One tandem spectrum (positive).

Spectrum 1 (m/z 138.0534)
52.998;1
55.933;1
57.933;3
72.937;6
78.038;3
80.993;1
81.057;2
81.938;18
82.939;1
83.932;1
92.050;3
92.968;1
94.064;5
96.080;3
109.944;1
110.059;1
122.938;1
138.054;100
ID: Ion formula C7H8NO2+; adduct and structure open. This scan alone may not settle the call. Retention time: 0.1 min.

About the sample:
Sample origin: Antarctic bacteria
MS platform: Agilent QTOF
Treatment: untreated control
Medium: IMA
Project: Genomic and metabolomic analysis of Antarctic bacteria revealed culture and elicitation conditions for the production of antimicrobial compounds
